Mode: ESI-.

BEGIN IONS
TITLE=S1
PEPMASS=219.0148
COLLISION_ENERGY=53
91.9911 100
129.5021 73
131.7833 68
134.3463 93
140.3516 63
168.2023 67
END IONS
Tentative composition C7H7O8-. Another ion of the same compound would help confirm this. Some main peaks are unassigned, so the spectrum may be mixed. Retention 6.9 min.

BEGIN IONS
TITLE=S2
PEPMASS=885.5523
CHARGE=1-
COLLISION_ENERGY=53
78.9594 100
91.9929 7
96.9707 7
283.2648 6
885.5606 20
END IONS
Probably PI 38:4, C47H83O13P, as [M-H]-. Estimated probability 0.81. Retention 6.6 min.

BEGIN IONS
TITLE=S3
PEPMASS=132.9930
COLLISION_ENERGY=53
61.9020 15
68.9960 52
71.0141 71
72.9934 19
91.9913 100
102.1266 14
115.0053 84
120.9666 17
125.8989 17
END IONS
Small ions: 71.0141 C3H3O2-. The spectrum may be mixed. Retention 6.8 min.

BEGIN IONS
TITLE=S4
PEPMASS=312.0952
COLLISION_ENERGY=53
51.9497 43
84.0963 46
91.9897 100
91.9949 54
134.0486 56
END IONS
Tentative composition C11H14N5O6-. This spectrum alone may not be enough to confirm it. Estimated probability 0.56. Retention 6.9 min.
Possible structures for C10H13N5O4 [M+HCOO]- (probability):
- Adenosine, Nc1ncnc2c1ncn2C1OC(CO)C(O)C1O (0.42)
- none of these (0.58)

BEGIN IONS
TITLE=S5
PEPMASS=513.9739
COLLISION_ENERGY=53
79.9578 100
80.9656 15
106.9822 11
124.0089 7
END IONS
Likely inorganic or metal-containing ion. Estimated probability 0.80. The spectrum may be mixed. Retention 6.9 min.

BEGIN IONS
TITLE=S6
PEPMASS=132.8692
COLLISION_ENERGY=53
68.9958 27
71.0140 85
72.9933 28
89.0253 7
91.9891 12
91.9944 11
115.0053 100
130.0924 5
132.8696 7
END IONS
No annotation. The spectrum may be mixed. Retention 6.5 min.

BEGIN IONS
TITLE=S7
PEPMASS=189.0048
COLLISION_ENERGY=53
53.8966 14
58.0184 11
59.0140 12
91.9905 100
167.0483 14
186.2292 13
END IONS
Formula candidates: C7H9O2S2- (48% of fragment height). Small ions: 59.0140 C2H3O2-. Retention 6.6 min.

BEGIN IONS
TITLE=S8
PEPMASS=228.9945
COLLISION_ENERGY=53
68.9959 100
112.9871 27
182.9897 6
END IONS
Tentative composition C4H3F6O4-. Estimated probability 0.84. Retention 6.6 min.

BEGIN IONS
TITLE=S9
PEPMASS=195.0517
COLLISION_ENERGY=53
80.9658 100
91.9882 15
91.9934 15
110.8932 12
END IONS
Tentative composition C6H11O7-. This scan alone may not settle the call. Some main peaks are unassigned, so the spectrum may be mixed. The spectrum may be mixed. Retention 6.7 min.

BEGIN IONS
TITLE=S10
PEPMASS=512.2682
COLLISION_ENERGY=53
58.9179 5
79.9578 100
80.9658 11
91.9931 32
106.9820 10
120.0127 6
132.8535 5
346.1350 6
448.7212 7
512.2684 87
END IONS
Tentative composition C26H42NO7S-. This spectrum alone may not be enough to confirm it. Estimated probability 0.56. Retention 6.6 min.

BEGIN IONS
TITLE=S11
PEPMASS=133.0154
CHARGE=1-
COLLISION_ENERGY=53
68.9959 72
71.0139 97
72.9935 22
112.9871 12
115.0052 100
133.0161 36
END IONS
Tentative composition C5HN4O-. This scan alone may not settle the call. Retention 6.7 min.

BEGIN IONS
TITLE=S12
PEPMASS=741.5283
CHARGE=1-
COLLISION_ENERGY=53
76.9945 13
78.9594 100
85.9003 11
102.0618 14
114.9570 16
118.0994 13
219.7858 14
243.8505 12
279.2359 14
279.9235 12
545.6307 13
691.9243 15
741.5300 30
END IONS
Formula candidates: C38H78O11P- (20% of fragment height). Retention 6.7 min.

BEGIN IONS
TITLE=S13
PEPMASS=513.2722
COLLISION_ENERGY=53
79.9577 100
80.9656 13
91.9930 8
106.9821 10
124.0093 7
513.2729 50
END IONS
Tentative composition C26H42NO7S-. What was isolated is the M+1 isotope of that ion. Estimated probability 0.76. Retention 7.0 min.

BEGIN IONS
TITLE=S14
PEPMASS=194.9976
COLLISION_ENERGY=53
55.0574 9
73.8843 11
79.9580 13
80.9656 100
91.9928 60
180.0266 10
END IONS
Likely inorganic or metal-containing ion. Estimated probability 0.80. Retention 6.7 min.

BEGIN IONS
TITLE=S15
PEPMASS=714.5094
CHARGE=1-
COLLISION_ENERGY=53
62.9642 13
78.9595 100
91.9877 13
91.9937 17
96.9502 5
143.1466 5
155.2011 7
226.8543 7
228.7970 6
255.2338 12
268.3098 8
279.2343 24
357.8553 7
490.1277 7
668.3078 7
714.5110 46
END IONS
Formula candidates: C39H73NO8P- (42% of fragment height). Retention 6.8 min.

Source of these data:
Organism: Mus musculus
Instrument: Thermo Q Exactive Orbitrap
Preparation in this study: Duodenal content extracted with acetone/acetonitrile/methanol with amino acid internal standards; HILIC (ZIC-HILIC) LC-MS/MS on Q Exactive Orbitrap, polarity switching, data-dependent MS2; QC-based normalization.
Time: 4 h after injection
Material: duodenum intestinal content
Treatment: vehicle (saline)
Sample: chromatography: HILIC; Merck SeQuant ZIC-HILIC (150 x 2.1 mm, 5 µm); treatment group: Vehicle
Project: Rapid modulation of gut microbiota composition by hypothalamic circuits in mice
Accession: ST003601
